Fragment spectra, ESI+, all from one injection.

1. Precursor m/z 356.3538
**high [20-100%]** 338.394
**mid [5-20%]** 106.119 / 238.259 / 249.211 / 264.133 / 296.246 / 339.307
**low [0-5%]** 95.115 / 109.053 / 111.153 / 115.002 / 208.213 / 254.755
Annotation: Best ion formula, uncertain: C22H46NO2+. Much of the strong signal is not assigned to this ion. Eluted at 18.2 min.

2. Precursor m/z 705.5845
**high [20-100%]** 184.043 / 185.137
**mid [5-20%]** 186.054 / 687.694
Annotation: Best ion formula, uncertain: C47H77O4+. This scan alone may not settle the call. Much of the strong signal is not assigned to this ion. Eluted at 18.5 min.

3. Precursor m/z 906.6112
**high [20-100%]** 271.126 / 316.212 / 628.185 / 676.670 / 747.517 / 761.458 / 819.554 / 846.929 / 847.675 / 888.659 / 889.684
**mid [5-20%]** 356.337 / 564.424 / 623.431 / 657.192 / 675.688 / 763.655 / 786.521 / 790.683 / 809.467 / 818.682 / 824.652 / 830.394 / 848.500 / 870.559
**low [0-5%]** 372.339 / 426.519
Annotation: Best ion formula, uncertain: C47H89NO13P+. This scan alone may not settle the call. Eluted at 18.1 min.

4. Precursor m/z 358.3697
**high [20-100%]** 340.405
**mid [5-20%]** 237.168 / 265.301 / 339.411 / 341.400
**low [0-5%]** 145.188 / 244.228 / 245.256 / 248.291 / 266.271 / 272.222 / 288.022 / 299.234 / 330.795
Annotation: Best ion formula, uncertain: C22H48NO2+. Eluted at 18.1 min.

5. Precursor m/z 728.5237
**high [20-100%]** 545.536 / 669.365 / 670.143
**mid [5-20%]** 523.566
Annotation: Ion formula C38H76NNaO8P+; adduct and structure open. This scan alone may not settle the call. Much of the strong signal is not assigned to this ion. Eluted at 18.4 min.

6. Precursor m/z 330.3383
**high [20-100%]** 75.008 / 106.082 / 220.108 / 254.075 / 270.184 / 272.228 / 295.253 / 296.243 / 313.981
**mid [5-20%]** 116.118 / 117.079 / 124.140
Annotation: Best ion formula, uncertain: C20H44NO2+. Much of the strong signal is not assigned to this ion. Eluted at 18.0 min.

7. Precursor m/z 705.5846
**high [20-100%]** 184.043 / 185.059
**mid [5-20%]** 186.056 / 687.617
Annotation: Best ion formula, uncertain: C47H77O4+. This scan alone may not settle the call. Much of the strong signal is not assigned to this ion. Eluted at 18.6 min.

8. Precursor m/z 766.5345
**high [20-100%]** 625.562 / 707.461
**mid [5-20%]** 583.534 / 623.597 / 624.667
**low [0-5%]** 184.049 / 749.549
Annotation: Best ion formula, uncertain: C43H75NO8P+. The selected precursor is its M+2 isotope peak. Eluted at 18.2 min.

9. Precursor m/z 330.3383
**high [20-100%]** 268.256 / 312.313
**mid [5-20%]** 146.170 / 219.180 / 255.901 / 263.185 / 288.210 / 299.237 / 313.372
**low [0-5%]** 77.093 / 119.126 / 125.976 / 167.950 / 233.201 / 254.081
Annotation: Best ion formula, uncertain: C20H44NO2+. Much of the strong signal is not assigned to this ion. Eluted at 18.4 min.

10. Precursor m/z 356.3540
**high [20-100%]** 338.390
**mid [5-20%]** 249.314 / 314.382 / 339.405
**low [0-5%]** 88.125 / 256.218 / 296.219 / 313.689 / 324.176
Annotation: Ion formula C22H46NO2+; adduct and structure open. This scan alone may not settle the call. Much of the strong signal is not assigned to this ion. Eluted at 18.1 min.

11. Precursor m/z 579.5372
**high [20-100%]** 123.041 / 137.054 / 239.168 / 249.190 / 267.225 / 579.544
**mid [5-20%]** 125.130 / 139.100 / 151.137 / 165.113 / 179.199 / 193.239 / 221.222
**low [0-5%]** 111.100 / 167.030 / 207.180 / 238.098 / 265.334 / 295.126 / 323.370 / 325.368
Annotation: Ion formula C37H71O4+; adduct and structure open. This scan alone may not settle the call. Much of the strong signal is not assigned to this ion. Eluted at 18.7 min.

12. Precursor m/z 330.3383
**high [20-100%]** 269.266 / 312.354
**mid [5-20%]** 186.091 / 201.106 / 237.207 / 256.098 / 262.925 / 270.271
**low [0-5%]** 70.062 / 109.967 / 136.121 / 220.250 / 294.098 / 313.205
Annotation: Ion C20H44NO2+, likely [M+NH4]+ of C20H40O2; structure open. Much of the strong signal is not assigned to this ion. Eluted at 18.2 min.

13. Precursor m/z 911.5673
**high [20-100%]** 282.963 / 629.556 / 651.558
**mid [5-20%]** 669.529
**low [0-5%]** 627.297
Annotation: Ion C47H85NaO13P+, likely [M+Na]+ of C47H85O13P; structure open. This scan alone may not settle the call. Eluted at 18.2 min.
Peak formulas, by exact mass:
  m/z 669.529 C46H69O3+
  m/z 629.556 C41H73O4+
  m/z 282.963 C8H5NaO8P+

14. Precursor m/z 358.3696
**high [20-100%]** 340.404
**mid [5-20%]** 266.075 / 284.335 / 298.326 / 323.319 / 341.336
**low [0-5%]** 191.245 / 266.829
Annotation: Ion formula C22H48NO2+; adduct and structure open. Eluted at 18.4 min.

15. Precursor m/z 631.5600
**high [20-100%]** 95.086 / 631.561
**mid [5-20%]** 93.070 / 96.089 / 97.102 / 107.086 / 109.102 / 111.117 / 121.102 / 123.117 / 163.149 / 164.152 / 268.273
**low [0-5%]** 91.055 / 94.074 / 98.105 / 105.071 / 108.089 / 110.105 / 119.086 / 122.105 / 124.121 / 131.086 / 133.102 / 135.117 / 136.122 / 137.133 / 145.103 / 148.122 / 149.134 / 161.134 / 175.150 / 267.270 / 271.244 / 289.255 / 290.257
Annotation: Formula candidates: C43H71N2O+ 0.09. Low-mass fragments fit 163.149 C12H19+, 137.133 C10H17+, 135.117 C10H15+, 133.102 C10H13+, 131.086 C10H11+, 123.117 C9H15+, 121.102 C9H13+, 119.086 C9H11+, 111.117 C8H15+, 109.102 C8H13+, 107.086 C8H11+, 105.071 C8H9+, 97.102 C7H13+, 95.086 C7H11+, 93.070 C7H9+, 91.055 C7H7+. Eluted at 18.1 min.

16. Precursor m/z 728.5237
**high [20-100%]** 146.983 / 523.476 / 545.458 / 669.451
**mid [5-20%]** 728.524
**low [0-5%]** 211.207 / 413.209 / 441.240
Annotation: Ion C38H76NNaO8P+, likely [M+Na]+ of C38H76NO8P; structure open. Class: Glycerophospholipids. Eluted at 18.3 min.
Peak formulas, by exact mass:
  m/z 728.524 C38H76NNaO8P+ precursor
  m/z 669.451 C35H67NaO8P+ (C3H9N lost)
  m/z 523.476 C33H63O4+
  m/z 146.983 C2H5NaO4P+

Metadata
Species: Homo sapiens
Instrument: LTQ Orbitrap Velos
Preparation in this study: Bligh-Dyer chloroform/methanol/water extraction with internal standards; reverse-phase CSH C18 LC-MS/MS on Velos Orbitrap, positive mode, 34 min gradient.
This injection: treatment: viral protein NSP8 plasmid; material: cells; strain: HEK293T; time: 48 h
Dataset: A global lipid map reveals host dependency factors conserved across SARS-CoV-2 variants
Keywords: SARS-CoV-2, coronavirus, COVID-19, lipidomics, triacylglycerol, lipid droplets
